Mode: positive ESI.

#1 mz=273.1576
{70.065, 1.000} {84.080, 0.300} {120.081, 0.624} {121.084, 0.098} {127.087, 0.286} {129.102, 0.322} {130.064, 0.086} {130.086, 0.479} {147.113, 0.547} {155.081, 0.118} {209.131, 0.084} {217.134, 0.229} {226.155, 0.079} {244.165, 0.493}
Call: Small ions: 147.113 C6H15N2O2+, 130.086 C6H12NO2+, 130.064 C9H8N+, 129.102 C6H13N2O+, 127.087 C6H11N2O+, 120.081 C8H10N+, 84.080 C5H10N+, 70.065 C4H8N+. Possible markers: 120.081 (phenylalanine immonium), 84.080 (lysine or pipecolate immonium), 70.065 (proline immonium). No confident formula. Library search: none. Retention 2.3 min.

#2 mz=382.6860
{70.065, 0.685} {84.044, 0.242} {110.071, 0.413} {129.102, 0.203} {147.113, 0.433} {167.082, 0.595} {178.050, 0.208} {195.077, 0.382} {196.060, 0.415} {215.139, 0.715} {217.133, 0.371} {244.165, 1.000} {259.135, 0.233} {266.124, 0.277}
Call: Small ions: 129.102 C6H13N2O+, 110.071 C5H8N3+, 84.044 C4H6NO+, 70.065 C4H8N+. Possible markers: 110.071 (histidine immonium), 84.044 (glutamate or glutamine fragment), 70.065 (proline immonium). No confident formula. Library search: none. Retention 2.4 min.

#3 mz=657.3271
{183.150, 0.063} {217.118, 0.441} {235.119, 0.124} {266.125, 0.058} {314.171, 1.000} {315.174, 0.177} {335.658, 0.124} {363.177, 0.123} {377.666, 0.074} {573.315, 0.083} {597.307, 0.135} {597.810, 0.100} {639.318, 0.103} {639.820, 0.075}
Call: Mass differences fit H2O to 639.318, C2H4O2 to 597.307. No confident formula. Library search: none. Retention 2.4 min.

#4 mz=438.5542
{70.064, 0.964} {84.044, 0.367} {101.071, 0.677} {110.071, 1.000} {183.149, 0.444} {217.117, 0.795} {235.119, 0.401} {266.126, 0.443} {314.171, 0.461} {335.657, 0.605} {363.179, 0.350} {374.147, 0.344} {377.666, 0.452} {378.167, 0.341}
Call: Small ions: 110.071 C5H8N3+, 101.071 C4H9N2O+, 84.044 C4H6NO+, 70.064 C4H8N+. Possible markers: 110.071 (histidine immonium), 84.044 (glutamate or glutamine fragment), 70.064 (proline immonium). No confident formula. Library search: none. Retention 2.4 min.

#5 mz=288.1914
{70.064, 0.785} [C4H8N+] {86.096, 0.407} [C5H12N+] {110.071, 1.000} [C5H8N3+] {116.070, 0.271} [C5H10NO2+] {120.081, 0.721} [C8H10N+] {129.103, 0.614} {130.097, 0.201} [C5H12N3O+] {158.095, 0.310} [C11H12N+] {175.117, 0.489} {178.133, 0.207} [C10H16N3+] {215.141, 0.292} [C13H17N3+•] {217.131, 0.265} {223.154, 0.296} {272.172, 0.432}
Call: Ion C13H26N3O4+, likely [M+H]+ of C13H25N3O4; structure open. Class: Polypeptides. This scan alone may not settle the call. Retention 2.4 min.
Possible structures for C13H25N3O4 [M+H]+ (probability): 0.22 Leu-Gly-Val, CC(C)CC(N)C(=O)NCC(=O)NC(C(=O)O)C(C)C | 0.14 Ile-Gly-Val, CCC(C)C(N)C(=O)NCC(=O)NC(C(=O)O)C(C)C | 0.64 not listed

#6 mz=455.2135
{70.065, 0.242} [C4H8N+] {84.044, 0.093} [C4H6NO+] {110.072, 0.184} {129.101, 0.071} [C6H13N2O+] {156.077, 0.095} [C6H10N3O2+] {167.080, 0.103} {169.135, 0.078} {213.087, 0.099} [C9H13N2O4+] {215.139, 1.000} [C10H19N2O3+] {216.142, 0.113} {221.101, 0.082} [C9H17O6+] {229.157, 0.102} [C14H19N3+•] {235.116, 0.073} [C10H19O6+] {244.128, 0.077} [C10H18N3O4+]
Call: Tentative composition C20H31N4O8+. Retention 2.4 min.

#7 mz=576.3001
{110.071, 0.318} [C5H8N3+] {120.081, 0.235} [C8H10N+] {217.121, 0.821} [C14H17O2+] {226.119, 0.210} [C12H18O4+•] {235.120, 0.278} [C13H17NO3+•] {245.128, 0.203} [C14H17N2O2+] {266.124, 0.343} {314.171, 1.000} {315.174, 0.215} {331.161, 0.351} [C13H23N4O6+] {363.178, 0.478} {419.720, 0.187} {428.216, 0.365} {574.320, 0.163}
Call: Tentative composition C23H42N7O10+. The call may need more than this one scan. Retention 2.5 min.

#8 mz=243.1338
{84.044, 1.000} [C4H6NO+] {84.082, 0.177} {86.096, 0.710} [C5H12N+] {98.977, 0.106} {99.979, 0.208} [C3O4+•] {110.072, 0.162} {120.084, 0.141} {129.068, 0.127} {141.062, 0.094} {141.103, 0.221} [C7H13N2O+] {152.109, 0.121} {169.136, 0.127} {182.968, 0.089} {197.128, 0.113} [C10H17N2O2+ (CH2O2 lost)]
Call: Ion C11H19N2O4+, likely [M+H]+ of C11H18N2O4; structure open. Class: Carboxylic acids and derivatives. Retention 2.5 min.
Possible structures (probability): 0.14 Pyroglutamylleucine, CC(C)CC(NC(=O)C1CCC(=O)N1)C(=O)O as [M+H]+ | 0.05 gamma-Glu-Ile, CCC(C)C(NC(=O)CCC(N)C(=O)O)C(=O)O as [M+H-H2O]+ | 0.03 PyroglutamylIsoleucine, CCC(C)C(NC(=O)C1CCC(=O)N1)C(=O)O as [M+H]+ | 0.78 not listed

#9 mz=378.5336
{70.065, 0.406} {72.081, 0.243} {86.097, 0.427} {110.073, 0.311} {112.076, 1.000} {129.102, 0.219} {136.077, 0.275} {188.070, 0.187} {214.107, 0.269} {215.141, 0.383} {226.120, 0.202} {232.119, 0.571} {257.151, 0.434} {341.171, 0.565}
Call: Small ions: 129.102 C6H13N2O+, 112.076 C6H10NO+, 72.081 C4H10N+, 70.065 C4H8N+. Possible markers: 70.065 (proline immonium). No confident formula. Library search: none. Retention 2.5 min.

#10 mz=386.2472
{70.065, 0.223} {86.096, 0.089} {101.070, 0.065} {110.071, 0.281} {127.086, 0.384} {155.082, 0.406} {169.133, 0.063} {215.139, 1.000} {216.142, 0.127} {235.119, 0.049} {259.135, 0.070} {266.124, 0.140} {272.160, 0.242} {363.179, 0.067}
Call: Ion C18H33N4O5+, likely [M+H]+ of C18H32N4O5; structure open. Class: Polypeptides. The selected precursor is its M+1 isotope peak. Retention 2.5 min.

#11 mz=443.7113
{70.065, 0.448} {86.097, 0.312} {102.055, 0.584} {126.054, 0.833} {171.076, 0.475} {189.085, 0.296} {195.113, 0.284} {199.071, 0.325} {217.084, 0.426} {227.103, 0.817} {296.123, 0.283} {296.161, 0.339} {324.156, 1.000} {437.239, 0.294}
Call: Small ions: 102.055 C4H8NO2+, 86.097 C5H12N+, 70.065 C4H8N+. Possible markers: 86.097 (leucine or isoleucine immonium), 70.065 (proline immonium). No confident formula. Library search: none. Retention 2.5 min.

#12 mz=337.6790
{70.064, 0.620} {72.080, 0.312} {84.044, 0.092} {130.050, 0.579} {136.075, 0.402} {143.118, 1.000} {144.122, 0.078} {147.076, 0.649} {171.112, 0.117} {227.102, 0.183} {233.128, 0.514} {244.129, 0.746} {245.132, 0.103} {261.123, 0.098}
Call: Small ions: 136.075 C8H10NO+, 130.050 C5H8NO3+, 84.044 C4H6NO+, 72.080 C4H10N+, 70.064 C4H8N+. Possible markers: 136.075 (tyrosine immonium), 70.064 (proline immonium). No confident formula. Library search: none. Retention 2.5 min.

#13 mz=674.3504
{70.065, 0.021} {143.118, 0.020} {147.076, 0.085} [C5H11N2O3+] {171.113, 0.021} {227.102, 0.025} {233.128, 0.114} [C13H17N2O2+] {244.129, 1.000} {245.132, 0.102} {261.123, 0.061} [C14H17N2O3+] {268.165, 0.052} [C13H22N3O3+] {407.193, 0.037} {504.245, 0.216} [C24H34N5O7+] {505.247, 0.058} {674.351, 0.025} [C32H48N7O9+ (precursor)]
Call: Tentatively CC(N)C(=O)NC(C(=O)N1CCCC1C(=O)NC(Cc1ccc(O)cc1)C(=O)N1CCCC1C(=O)NC(CCC(N)=O)C(=O)O)C(C)C or a related isomer (C32H47N7O9, [M+H]+). Retention 2.5 min.
Possible structures for C32H47N7O9 [M+H]+ (probability): 0.51 CC(N)C(=O)NC(C(=O)N1CCCC1C(=O)NC(Cc1ccc(O)cc1)C(=O)N1CCCC1C(=O)NC(CCC(N)=O)C(=O)O)C(C)C | 0.49 not listed

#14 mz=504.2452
{70.066, 0.266} {86.095, 0.282} {104.054, 0.319} {110.072, 0.212} [C5H8N3+] {120.082, 0.197} {129.102, 0.529} [C6H13N2O+] {132.104, 0.171} {136.076, 0.375} [C8H10NO+] {148.061, 0.245} {188.074, 0.173} {197.127, 0.253} [C8H15N5O+•] {203.105, 0.258} [C13H15O2+] {229.155, 1.000} [C11H21N2O3+] {249.163, 0.174} [C19H21+]
Call: Tentative composition C24H34N5O7+. The call may need more than this one scan. Retention 2.6 min.
Possible structures for C24H33N5O7 [M+H]+ (probability): 0.10 NC(=O)CCC(NC(=O)C1CCCN1C(=O)C(Cc1ccc(O)cc1)NC(=O)C1CCCN1)C(=O)O (in silico) | 0.90 not listed

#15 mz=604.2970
{116.070, 0.197} [C5H10NO2+] {136.075, 0.494} [C8H10NO+] {169.133, 0.500} [C9H17N2O+] {197.128, 0.540} [C10H17N2O2+] {227.103, 0.700} [C10H15N2O4+] {233.128, 0.623} [C13H17N2O2+] {261.123, 1.000} [C14H17N2O3+] {262.126, 0.203} {326.170, 0.802} [C15H24N3O5+] {360.192, 0.409} [C19H26N3O4+] {441.233, 0.285} [C20H33N4O7+] {489.233, 0.941} [C24H33N4O7+] {490.238, 0.256} {604.296, 0.892} [C29H42N5O9+ (precursor)]
Call: Likely beta-casochemotide-1, CC(C)C(NC(=O)C1CCCN1C(=O)C(N)Cc1ccc(O)cc1)C(=O)NC(CCC(=O)O)C(=O)N1CCCC1C(=O)O or a close isomer (C29H41N5O9, [M+H]+). Class: Polypeptides. Retention 2.6 min.
Possible structures for C29H41N5O9 [M+H]+ (probability): 0.74 beta-casochemotide-1, CC(C)C(NC(=O)C1CCCN1C(=O)C(N)Cc1ccc(O)cc1)C(=O)NC(CCC(=O)O)C(=O)N1CCCC1C(=O)O | 0.26 not listed

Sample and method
MS platform: impact
Preparation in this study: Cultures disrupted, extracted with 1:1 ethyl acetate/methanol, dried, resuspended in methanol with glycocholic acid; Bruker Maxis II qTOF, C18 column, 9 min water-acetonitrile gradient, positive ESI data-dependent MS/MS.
Run details: time: 72 h; setting: static 24-well plate, 37 C; medium: LB; run type: medium control
Dataset: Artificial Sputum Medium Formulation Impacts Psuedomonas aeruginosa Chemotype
